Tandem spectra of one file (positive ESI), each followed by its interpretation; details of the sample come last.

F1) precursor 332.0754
w (up to 8%):
84.0813 [C5H10N+] 170.9140 206.0553 234.9069
m (8 to 33%):
70.0657 [C4H8N+] 81.0340 [C5H5O+] 84.0447 [C4H6NO+] 85.0289 [C4H5O2+] 86.0970 [C5H12N+] 104.1072 172.9523 [C4NO5P+•] 185.9597 212.9246 250.8805 268.8900 270.9279 300.1434 314.0847
s (over 33%):
136.0618 136.9311 154.9417 252.9184
Interpretation: Likely Deoxyadenosine monophosphate, Nc1ncnc2c1ncn2C1CC(O)C(COP(=O)(O)O)O1 or a close isomer (C10H14N5O6P, [M+H]+). tR 24 s.
Structure candidates for C10H14N5O6P [M+H]+, most likely first: Deoxyadenosine monophosphate, Nc1ncnc2c1ncn2C1CC(O)C(COP(=O)(O)O)O1, p=0.46; Nc1ncnc2c1ncn2C1CC(OP(=O)(O)O)C(CO)O1, p=0.13; Nc1ncc2ncn(C3CC(O)C(COP(=O)(O)O)O3)c2n1, p=0.04; something else, p=0.37

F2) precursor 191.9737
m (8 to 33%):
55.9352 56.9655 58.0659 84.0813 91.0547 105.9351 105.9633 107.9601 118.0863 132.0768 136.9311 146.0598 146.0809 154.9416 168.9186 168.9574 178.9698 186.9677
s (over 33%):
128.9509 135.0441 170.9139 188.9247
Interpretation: Formula: undetermined. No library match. tR 25 s.

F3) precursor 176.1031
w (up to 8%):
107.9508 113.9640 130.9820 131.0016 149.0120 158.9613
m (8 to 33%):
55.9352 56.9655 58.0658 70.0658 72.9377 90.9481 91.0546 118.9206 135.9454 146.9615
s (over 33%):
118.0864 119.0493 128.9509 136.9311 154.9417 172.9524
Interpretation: Low-mass fragments fit 118.0864 C5H12NO2+, 70.0658 C4H8N+, 58.0658 C3H8N+. Formula: undetermined. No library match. tR 37 s.

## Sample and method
Species: Mus musculus
Instrument: Q Exactive
Run details: latitude and longitude as deposited: 35.19 N, 97.44 W; extract: methanol-water (1:1); method: C8 column, positive mode, Q Exactive; material: heart slices
Dataset: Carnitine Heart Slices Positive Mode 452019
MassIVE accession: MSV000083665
